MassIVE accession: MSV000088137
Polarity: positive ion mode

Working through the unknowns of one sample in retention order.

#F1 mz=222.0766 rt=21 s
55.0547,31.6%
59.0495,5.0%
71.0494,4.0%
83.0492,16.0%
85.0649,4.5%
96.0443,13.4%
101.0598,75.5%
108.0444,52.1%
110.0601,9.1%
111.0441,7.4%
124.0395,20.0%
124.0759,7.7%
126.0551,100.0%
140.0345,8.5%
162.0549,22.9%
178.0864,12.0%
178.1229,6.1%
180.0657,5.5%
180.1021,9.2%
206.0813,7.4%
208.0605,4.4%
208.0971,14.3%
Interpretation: Likely formula C11H11NO4 ([M+H]+, ion C11H12NO4+).
Peak formulas, by exact mass: 55.0547: C4H7+ (loss of C7H5NO4) | 59.0495: C3H7O+ (loss of C8H5NO3) | 71.0494: C4H7O+ (loss of C7H5NO3) | 83.0492: C5H7O+ (loss of C6H5NO3) | 85.0649: C5H9O+ (loss of C6H3NO3) | 96.0443: C5H6NO+ (loss of C6H6O3) | 101.0598: C5H9O2+ (loss of C6H3NO2) | 108.0444: C6H6NO+ (loss of C5H6O3) | 110.0601: C6H8NO+ (loss of C5H4O3) | 111.0441: C6H7O2+ (loss of C5H5NO2) | 124.0395: C6H6NO2+ (loss of C5H6O2) | 124.0759: C7H10NO+ (loss of C4H2O3) | 126.0551: C6H8NO2+ (loss of C5H4O2) | 140.0345: C6H6NO3+ (loss of C5H6O) | 162.0549: C9H8NO2+ (loss of C2H4O2) | 178.0864: C10H12NO2+ (loss of CO2) | 180.0657: C9H10NO3+ (loss of C2H2O) | 208.0605: C10H10NO4+ (loss of CH2)

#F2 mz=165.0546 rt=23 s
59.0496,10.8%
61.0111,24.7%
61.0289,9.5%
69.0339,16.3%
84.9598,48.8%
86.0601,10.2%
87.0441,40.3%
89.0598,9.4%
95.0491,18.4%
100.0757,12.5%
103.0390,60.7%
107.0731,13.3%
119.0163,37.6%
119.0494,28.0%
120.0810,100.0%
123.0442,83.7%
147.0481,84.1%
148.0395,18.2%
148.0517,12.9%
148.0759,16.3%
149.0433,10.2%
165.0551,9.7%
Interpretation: Precursor loses C2H2O to 123.0442, CH2O2 to 119.0494. Fragments with one fitting formula: 123.0442 C7H7O2+, 100.0757 C5H10NO+, 95.0491 C6H7O+, 89.0598 C4H9O2+, 87.0441 C4H7O2+, 86.0601 C4H8NO+, 69.0339 C4H5O+, 61.0289 C2H5O2+, 59.0496 C3H7O+. No formula scored well. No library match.

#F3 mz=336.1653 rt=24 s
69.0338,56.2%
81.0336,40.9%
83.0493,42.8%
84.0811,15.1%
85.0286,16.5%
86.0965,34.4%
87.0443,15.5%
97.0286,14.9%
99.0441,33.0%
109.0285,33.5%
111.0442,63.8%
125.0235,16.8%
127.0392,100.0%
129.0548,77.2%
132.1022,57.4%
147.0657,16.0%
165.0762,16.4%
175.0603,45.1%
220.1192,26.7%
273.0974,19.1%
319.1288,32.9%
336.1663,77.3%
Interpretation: Ion formula probably C14H26NO8+.
Peak formulas, by exact mass: 69.0338: C4H5O+ | 81.0336: C5H5O+ | 83.0493: C5H7O+ | 85.0286: C4H5O2+ | 87.0443: C4H7O2+ | 97.0286: C5H5O2+ | 99.0441: C5H7O2+ | 109.0285: C6H5O2+ | 111.0442: C6H7O2+ | 125.0235: C6H5O3+ | 127.0392: C6H7O3+ | 129.0548: C6H9O3+ | 147.0657: C6H11O4+ (loss of C8H15NO4) | 165.0762: C6H13O5+ (loss of C8H13NO3) | 175.0603: C7H11O5+ (loss of C7H15NO3) | 273.0974: C12H17O7+ (loss of C2H9NO) | 336.1663: precursor

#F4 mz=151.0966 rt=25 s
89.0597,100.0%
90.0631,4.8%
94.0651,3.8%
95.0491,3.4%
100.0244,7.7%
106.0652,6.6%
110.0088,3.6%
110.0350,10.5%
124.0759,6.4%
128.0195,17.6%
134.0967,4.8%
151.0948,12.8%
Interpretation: Likely Triethylene glycol, OCCOCCOCCO (C6H14O4, [M+H]+). Likely class: Organooxygen compounds.
Peak formulas, by exact mass: 89.0597: C4H9O2+ from *CCOCCO
Ranked candidates for C6H14O4 [M+H]+: 0.76 Triethylene glycol, OCCOCCOCCO | 0.24 not listed

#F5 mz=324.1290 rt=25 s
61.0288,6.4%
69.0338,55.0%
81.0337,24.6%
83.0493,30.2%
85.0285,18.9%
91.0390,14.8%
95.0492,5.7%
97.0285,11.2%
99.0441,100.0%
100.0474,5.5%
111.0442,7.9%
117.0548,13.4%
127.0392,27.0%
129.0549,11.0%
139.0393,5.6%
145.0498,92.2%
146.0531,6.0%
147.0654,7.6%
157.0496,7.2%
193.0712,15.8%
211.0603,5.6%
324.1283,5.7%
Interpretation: Likely formula C12H18O9 ([M+NH4]+, ion C12H22NO9+).
Peak formulas, by exact mass: 61.0288: C2H5O2+ | 69.0338: C4H5O+ | 81.0337: C5H5O+ | 83.0493: C5H7O+ | 85.0285: C4H5O2+ | 91.0390: C3H7O3+ | 95.0492: C6H7O+ | 97.0285: C5H5O2+ | 99.0441: C5H7O2+ | 111.0442: C6H7O2+ | 117.0548: C5H9O3+ | 127.0392: C6H7O3+ (loss of C6H15NO6) | 129.0549: C6H9O3+ (loss of C6H13NO6) | 139.0393: C7H7O3+ (loss of C5H15NO6) | 145.0498: C6H9O4+ (loss of C6H13NO5) | 147.0654: C6H11O4+ (loss of C6H11NO5) | 157.0496: C7H9O4+ (loss of C5H13NO5) | 193.0712: C7H13O6+ (loss of C5H9NO3) | 211.0603: C10H11O5+ (loss of C2H11NO4) | 324.1283: precursor

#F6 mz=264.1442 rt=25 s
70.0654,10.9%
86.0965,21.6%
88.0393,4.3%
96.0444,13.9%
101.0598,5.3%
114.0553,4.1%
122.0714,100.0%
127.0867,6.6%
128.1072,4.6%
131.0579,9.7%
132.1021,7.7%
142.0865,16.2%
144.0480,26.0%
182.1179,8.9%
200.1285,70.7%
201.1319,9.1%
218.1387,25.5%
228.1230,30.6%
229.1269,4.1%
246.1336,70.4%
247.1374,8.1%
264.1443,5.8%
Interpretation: Likely formula C11H21NO6 ([M+H]+, ion C11H22NO6+).
Peak formulas, by exact mass: 70.0654: C4H8N+ (loss of C7H14O6) | 86.0965: C5H12N+ (loss of C6H10O6) | 88.0393: C3H6NO2+ (loss of C8H16O4) | 96.0444: C5H6NO+ (loss of C6H16O5) | 101.0598: C5H9O2+ (loss of C6H13NO4) | 114.0553: C5H8NO2+ (loss of C6H14O4) | 128.1072: C7H14NO+ (loss of C4H8O5) | 132.1021: C6H14NO2+ (loss of C5H8O4) | 142.0865: C7H12NO2+ (loss of C4H10O4) | 182.1179: C10H16NO2+ (loss of CH6O4) | 200.1285: C10H18NO3+ (loss of CH2O2 + H2O) | 218.1387: C10H20NO4+ (loss of CH2O2) | 228.1230: C11H18NO4+ (loss of 2 H2O) | 246.1336: C11H20NO5+ (loss of H2O) | 264.1443: precursor

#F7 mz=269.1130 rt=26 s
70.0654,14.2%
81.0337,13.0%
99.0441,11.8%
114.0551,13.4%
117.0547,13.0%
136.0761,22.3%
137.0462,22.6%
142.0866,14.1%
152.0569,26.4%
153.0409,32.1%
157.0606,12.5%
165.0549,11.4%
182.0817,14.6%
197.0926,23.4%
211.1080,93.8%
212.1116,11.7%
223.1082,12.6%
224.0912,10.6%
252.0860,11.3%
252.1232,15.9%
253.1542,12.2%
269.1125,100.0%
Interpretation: Likely Ser-Tyr, NC(CO)C(=O)NC(Cc1ccc(O)cc1)C(=O)O or a close isomer (C12H16N2O5, [M+H]+).
Peak formulas, by exact mass: 70.0654: C4H8N+ (loss of C8H9NO5) | 81.0337: C5H5O+ (loss of C7H12N2O4) | 99.0441: C5H7O2+ (loss of C7H10N2O3) | 114.0551: C5H8NO2+ (loss of C7H9NO3) | 117.0547: C5H9O3+ (loss of C7H8N2O2) | 136.0761: C8H10NO+ (loss of C4H7NO4) | 142.0866: C7H12NO2+ (loss of C5H5NO3) | 157.0606: C6H9N2O3+ (loss of C6H8O2) | 165.0549: C9H9O3+ (loss of C3H8N2O2) | 182.0817: C9H12NO3+ (loss of C3H5NO2) | 197.0926: C9H13N2O3+ (loss of C3H4O2) | 211.1080: C10H15N2O3+ (loss of C2H2O2) | 223.1082: C11H15N2O3+ (loss of CH2O2) | 224.0912: C11H14NO4+ (loss of CH3NO) | 252.0860: C12H14NO5+ (loss of NH3) | 269.1125: precursor
Ranked candidates for C12H16N2O5 [M+H]+: 0.34 Ser-Tyr, NC(CO)C(=O)NC(Cc1ccc(O)cc1)C(=O)O | 0.66 not listed

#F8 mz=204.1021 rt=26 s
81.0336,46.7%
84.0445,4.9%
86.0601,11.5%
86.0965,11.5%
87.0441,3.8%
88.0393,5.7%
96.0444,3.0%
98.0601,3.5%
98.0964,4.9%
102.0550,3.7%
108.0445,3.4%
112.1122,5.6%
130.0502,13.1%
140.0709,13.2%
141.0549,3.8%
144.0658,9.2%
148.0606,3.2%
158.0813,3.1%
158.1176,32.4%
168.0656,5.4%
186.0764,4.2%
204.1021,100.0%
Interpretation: Ion formula probably C12H14NO2+. This scan alone may not settle the call.

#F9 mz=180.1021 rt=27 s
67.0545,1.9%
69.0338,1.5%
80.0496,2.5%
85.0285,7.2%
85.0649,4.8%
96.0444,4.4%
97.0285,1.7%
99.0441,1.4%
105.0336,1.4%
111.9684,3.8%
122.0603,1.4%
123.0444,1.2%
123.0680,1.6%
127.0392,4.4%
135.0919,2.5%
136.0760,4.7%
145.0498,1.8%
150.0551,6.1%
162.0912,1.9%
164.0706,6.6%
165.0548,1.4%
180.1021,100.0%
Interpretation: Precursor loses H2O to 162.0912. Tentative formulas, best first: C10H14NO2+ 0.87. If right, neutral C10H13NO2, [M+H]+. If C10H14NO2+: peaks explained: 164.0706 C9H10NO2+, 162.0912 C10H12NO+, 150.0551 C8H8NO2+, 136.0760 C8H10NO+, 123.0444 C7H7O2+, 122.0603 C7H8NO+, 105.0336 C7H5O+, 99.0441 C5H7O2+, 97.0285 C5H5O2+, 96.0444 C5H6NO+, 85.0649 C5H9O+, 85.0285 C4H5O2+, 80.0496 C5H6N+, 69.0338 C4H5O+, 67.0545 C5H7+. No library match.

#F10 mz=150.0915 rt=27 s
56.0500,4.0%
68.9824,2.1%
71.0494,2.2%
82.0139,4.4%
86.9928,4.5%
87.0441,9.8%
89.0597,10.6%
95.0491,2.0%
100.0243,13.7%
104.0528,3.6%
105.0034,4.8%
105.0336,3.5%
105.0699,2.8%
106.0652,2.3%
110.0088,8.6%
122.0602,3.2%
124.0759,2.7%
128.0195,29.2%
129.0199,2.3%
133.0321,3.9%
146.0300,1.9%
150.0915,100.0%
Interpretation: Composition C9H12NO+; not identified further. This ion alone may not settle the call.

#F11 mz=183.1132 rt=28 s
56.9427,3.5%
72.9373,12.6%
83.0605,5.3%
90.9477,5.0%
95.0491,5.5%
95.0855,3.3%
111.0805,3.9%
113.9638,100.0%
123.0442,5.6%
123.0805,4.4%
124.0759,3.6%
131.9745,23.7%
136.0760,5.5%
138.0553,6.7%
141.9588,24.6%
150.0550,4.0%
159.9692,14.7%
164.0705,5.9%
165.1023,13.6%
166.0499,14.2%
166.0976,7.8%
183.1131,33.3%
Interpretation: Ion formula probably C9H15N2O2+. This ion alone may not settle the call. Some main peaks are unassigned, so the spectrum may be mixed.

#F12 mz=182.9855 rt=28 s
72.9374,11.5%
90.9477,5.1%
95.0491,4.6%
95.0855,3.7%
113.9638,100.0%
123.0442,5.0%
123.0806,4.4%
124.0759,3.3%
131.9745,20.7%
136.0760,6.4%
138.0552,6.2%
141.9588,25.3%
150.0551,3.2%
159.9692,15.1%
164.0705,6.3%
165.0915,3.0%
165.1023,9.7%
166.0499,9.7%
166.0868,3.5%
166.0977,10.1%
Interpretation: Reads as inorganic or metal-containing ion.

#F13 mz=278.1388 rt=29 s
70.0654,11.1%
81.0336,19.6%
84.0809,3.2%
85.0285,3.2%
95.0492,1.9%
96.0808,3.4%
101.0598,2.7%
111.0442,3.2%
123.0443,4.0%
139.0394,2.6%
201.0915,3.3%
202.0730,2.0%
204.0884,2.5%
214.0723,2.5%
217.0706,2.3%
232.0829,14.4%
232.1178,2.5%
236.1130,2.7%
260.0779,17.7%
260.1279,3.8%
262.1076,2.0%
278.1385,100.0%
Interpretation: Composition C15H20NO4+; not identified further. This scan alone may not settle the call.
Peak formulas, by exact mass: 70.0654: C4H8N+ | 81.0336: C5H5O+ (loss of C10H15NO3) | 84.0809: C5H10N+ (loss of C10H10O4) | 85.0285: C4H5O2+ (loss of C11H15NO2) | 95.0492: C6H7O+ (loss of C9H13NO3) | 96.0808: C6H10N+ (loss of C9H10O4) | 101.0598: C5H9O2+ (loss of C10H11NO2) | 111.0442: C6H7O2+ (loss of C9H13NO2) | 123.0443: C7H7O2+ (loss of C8H13NO2) | 139.0394: C7H7O3+ (loss of C8H13NO) | 201.0915: C13H13O2+ (loss of C2H7NO2) | 260.1279: C15H18NO3+ (loss of H2O) | 262.1076: C14H16NO4+ (loss of CH4) | 278.1385: precursor

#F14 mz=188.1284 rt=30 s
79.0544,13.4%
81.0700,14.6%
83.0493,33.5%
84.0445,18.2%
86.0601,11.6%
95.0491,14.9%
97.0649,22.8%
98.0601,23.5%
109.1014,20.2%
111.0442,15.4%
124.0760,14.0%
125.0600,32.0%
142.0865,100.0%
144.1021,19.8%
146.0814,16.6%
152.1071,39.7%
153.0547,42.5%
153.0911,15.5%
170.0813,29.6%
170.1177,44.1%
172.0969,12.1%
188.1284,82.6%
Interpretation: Likely formula C9H17NO3 ([M+H]+, ion C9H18NO3+).
Peak formulas, by exact mass: 79.0544: C6H7+ (loss of C3H11NO3) | 81.0700: C6H9+ (loss of C3H9NO3) | 83.0493: C5H7O+ (loss of C4H11NO2) | 84.0445: C4H6NO+ (loss of C5H12O2) | 86.0601: C4H8NO+ (loss of C5H10O2) | 95.0491: C6H7O+ (loss of C3H11NO2) | 97.0649: C6H9O+ (loss of C3H9NO2) | 98.0601: C5H8NO+ (loss of C4H10O2) | 109.1014: C8H13+ (loss of CH5NO3) | 111.0442: C6H7O2+ (loss of C3H11NO) | 124.0760: C7H10NO+ (loss of C2H8O2) | 125.0600: C7H9O2+ (loss of C2H9NO) | 142.0865: C7H12NO2+ (loss of C2H6O) | 144.1021: C7H14NO2+ (loss of C2H4O) | 146.0814: C6H12NO3+ (loss of C3H6) | 152.1071: C9H14NO+ (loss of 2 H2O) | 153.0911: C9H13O2+ (loss of H2O + NH3) | 170.1177: C9H16NO2+ (loss of H2O) | 172.0969: C8H14NO3+ (loss of CH4) | 188.1284: precursor
Ranked candidates for C9H17NO3 [M+H]+: 0.14 8-amino-7-oxononanoic acid, CC(N)C(=O)CCCCCC(=O)O | 0.86 not listed

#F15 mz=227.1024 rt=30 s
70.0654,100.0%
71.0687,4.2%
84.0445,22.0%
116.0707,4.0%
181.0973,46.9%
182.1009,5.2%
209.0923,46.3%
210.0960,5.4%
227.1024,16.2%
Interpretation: Likely Cyclo(Pro-Glu), O=C(O)CCC1NC(=O)C2CCCN2C1=O or a close isomer (C10H14N2O4, [M+H]+). Likely class: Carboxylic acids and derivatives.
Peak formulas, by exact mass: 70.0654: C4H8N+ (loss of C6H7NO4) | 84.0445: C4H6NO+ (loss of C6H9NO3) | 116.0707: C5H10NO2+ (loss of C5H5NO2) | 181.0973: C9H13N2O2+ (loss of CH2O2) | 209.0923: C10H13N2O3+ (loss of H2O) | 227.1024: precursor
Ranked candidates for C10H14N2O4 [M+H]+: 0.74 Cyclo(Pro-Glu), O=C(O)CCC1NC(=O)C2CCCN2C1=O | 0.26 not listed

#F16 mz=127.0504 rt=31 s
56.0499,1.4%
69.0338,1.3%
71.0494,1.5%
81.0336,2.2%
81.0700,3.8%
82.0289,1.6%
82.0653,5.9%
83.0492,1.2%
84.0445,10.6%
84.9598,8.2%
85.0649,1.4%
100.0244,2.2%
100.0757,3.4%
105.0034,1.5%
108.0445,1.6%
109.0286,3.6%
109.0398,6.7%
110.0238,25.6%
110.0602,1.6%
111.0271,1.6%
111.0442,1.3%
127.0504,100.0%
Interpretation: Likely Thymine, Cc1cnc(O)nc1O (C5H6N2O2, [M+H]+). Likely class: Diazines.
Peak formulas, by exact mass: 56.0499: C3H6N+ (loss of C2HNO2) | 69.0338: C4H5O+ (loss of CH2N2O) | 71.0494: C4H7O+ (loss of CN2O) | 82.0289: C4H4NO+ (loss of CH3NO) | 84.0445: C4H6NO+ (loss of HNCO) | 109.0398: C5H5N2O+ (loss of H2O) | 110.0238: C5H4NO2+ (loss of NH3) | 127.0504: precursor
Ranked candidates for C5H6N2O2 [M+H]+: 0.84 Thymine, Cc1cnc(O)nc1O | 0.16 not listed

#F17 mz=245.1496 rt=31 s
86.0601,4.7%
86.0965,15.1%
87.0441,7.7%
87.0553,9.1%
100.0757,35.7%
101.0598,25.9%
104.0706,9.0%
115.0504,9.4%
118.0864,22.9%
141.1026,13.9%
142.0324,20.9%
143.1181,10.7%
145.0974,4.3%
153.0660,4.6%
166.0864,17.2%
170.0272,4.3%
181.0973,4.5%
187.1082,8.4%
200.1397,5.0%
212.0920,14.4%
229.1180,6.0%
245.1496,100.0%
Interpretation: Composition C11H21N2O4+; not identified further. Likely class: Carboxylic acids and derivatives. This scan alone may not settle the call.
Peak formulas, by exact mass: 86.0601: C4H8NO+ (loss of C7H13NO3) | 86.0965: C5H12N+ (loss of C6H9NO4) | 87.0441: C4H7O2+ (loss of C7H14N2O2) | 87.0553: C3H7N2O+ (loss of C8H14O3) | 100.0757: C5H10NO+ (loss of C6H11NO3) | 101.0598: C5H9O2+ (loss of C6H12N2O2) | 104.0706: C4H10NO2+ (loss of C7H11NO2) | 115.0504: C4H7N2O2+ (loss of C7H14O2) | 118.0864: C5H12NO2+ (loss of C6H9NO2) | 141.1026: C7H13N2O+ (loss of C4H8O3) | 143.1181: C7H15N2O+ (loss of C4H6O3) | 145.0974: C6H13N2O2+ (loss of C5H8O2) | 166.0864: C9H12NO2+ (loss of C2H9NO2) | 181.0973: C9H13N2O2+ (loss of C2H8O2) | 187.1082: C8H15N2O3+ (loss of C3H6O) | 229.1180: C10H17N2O4+ (loss of CH4) | 245.1496: precursor

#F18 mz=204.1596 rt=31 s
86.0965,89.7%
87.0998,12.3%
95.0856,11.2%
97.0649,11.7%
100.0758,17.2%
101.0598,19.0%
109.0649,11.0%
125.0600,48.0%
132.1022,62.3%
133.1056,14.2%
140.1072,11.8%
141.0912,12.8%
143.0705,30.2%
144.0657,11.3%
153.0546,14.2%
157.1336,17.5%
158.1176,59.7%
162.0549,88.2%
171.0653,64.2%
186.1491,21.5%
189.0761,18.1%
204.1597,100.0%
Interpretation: Likely formula C10H21NO3 ([M+H]+, ion C10H22NO3+).
Peak formulas, by exact mass: 86.0965: C5H12N+ (loss of C5H10O3) | 95.0856: C7H11+ (loss of C3H11NO3) | 97.0649: C6H9O+ (loss of C4H13NO2) | 100.0758: C5H10NO+ (loss of C5H12O2) | 101.0598: C5H9O2+ (loss of C5H13NO) | 109.0649: C7H9O+ (loss of C3H13NO2) | 132.1022: C6H14NO2+ (loss of C4H8O) | 140.1072: C8H14NO+ (loss of C2H8O2) | 141.0912: C8H13O2+ (loss of C2H9NO) | 158.1176: C8H16NO2+ (loss of C2H6O) | 186.1491: C10H20NO2+ (loss of H2O) | 204.1597: precursor

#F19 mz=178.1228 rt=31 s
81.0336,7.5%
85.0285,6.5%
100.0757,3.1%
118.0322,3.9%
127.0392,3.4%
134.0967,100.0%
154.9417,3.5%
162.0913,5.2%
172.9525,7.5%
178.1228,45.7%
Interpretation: Likely formula C11H15NO ([M+H]+, ion C11H16NO+).
Peak formulas, by exact mass: 81.0336: C5H5O+ (loss of C6H11N) | 134.0967: C9H12N+ (loss of C2H4O) | 162.0913: C10H12NO+ (loss of CH4) | 178.1228: precursor

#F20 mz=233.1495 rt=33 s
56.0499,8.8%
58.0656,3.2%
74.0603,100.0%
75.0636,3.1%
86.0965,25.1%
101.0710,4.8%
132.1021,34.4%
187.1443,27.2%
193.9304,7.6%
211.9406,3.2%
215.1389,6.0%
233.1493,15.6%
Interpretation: Likely formula C10H20N2O4 ([M+H]+, ion C10H21N2O4+). Likely class: Carboxylic acids and derivatives.
Peak formulas, by exact mass: 56.0499: C3H6N+ (loss of C7H15NO4) | 74.0603: C3H8NO+ (loss of C7H13NO3) | 86.0965: C5H12N+ (loss of C5H9NO4) | 101.0710: C4H9N2O+ (loss of C6H12O3) | 132.1021: C6H14NO2+ (loss of C4H7NO2) | 187.1443: C9H19N2O2+ (loss of CH2O2) | 215.1389: C10H19N2O3+ (loss of H2O) | 233.1493: precursor
Ranked candidates for C10H20N2O4 [M+H]+: 0.30 Threonylleucine, CC(C)CC(NC(=O)C(N)C(C)O)C(=O)O | 0.10 Thr-Ile, CCC(C)C(NC(=O)C(N)C(C)O)C(=O)O | 0.60 not listed

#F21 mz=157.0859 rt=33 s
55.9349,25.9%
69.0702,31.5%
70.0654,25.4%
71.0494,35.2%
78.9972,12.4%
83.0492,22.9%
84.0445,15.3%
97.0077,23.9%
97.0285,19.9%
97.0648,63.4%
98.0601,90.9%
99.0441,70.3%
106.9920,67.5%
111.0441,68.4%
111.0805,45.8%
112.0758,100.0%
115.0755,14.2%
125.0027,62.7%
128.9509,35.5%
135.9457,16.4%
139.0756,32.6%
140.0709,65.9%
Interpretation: Precursor loses H2O to 139.0756, CH2O2 to 111.0805, C2H6O to 111.0441, C2H4O2 to 97.0648. Fragments with one fitting formula: 115.0755 C6H11O2+, 112.0758 C6H10NO+, 111.0805 C7H11O+, 111.0441 C6H7O2+, 99.0441 C5H7O2+, 98.0601 C5H8NO+, 97.0648 C6H9O+, 97.0285 C5H5O2+, 84.0445 C4H6NO+, 83.0492 C5H7O+, 71.0494 C4H7O+, 69.0702 C5H9+. Possible markers: 84.0445 (glutamate or glutamine fragment). No formula scored well. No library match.

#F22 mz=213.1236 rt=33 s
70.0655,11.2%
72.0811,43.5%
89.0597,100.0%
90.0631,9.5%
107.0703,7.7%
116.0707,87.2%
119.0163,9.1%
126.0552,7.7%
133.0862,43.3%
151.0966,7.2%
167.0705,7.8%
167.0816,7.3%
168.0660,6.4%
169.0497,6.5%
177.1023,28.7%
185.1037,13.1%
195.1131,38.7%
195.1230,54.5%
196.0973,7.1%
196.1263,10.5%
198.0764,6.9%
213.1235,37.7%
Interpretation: Likely formula C10H16N2O3 ([M+H]+, ion C10H17N2O3+). This scan alone may not settle the call.
Peak formulas, by exact mass: 70.0655: C4H8N+ (loss of C6H9NO3) | 72.0811: C4H10N+ (loss of C6H7NO3) | 89.0597: C4H9O2+ (loss of C6H8N2O) | 107.0703: C4H11O3+ (loss of C6H6N2) | 116.0707: C5H10NO2+ (loss of C5H7NO) | 126.0552: C6H8NO2+ (loss of C4H9NO) | 133.0862: C6H13O3+ (loss of C4H4N2) | 167.0705: C9H11O3+ (loss of CH6N2) | 167.0816: C8H11N2O2+ (loss of C2H6O) | 168.0660: C8H10NO3+ (loss of C2H7N) | 177.1023: C10H13N2O+ (loss of 2 H2O) | 195.1131: C10H15N2O2+ (loss of H2O) | 196.0973: C10H14NO3+ (loss of NH3) | 213.1235: precursor
Ranked candidates for C10H16N2O3 [M+H]+: 0.12 OCCc1cnc(CCO)c(CCO)n1 (in silico) | 0.88 not listed
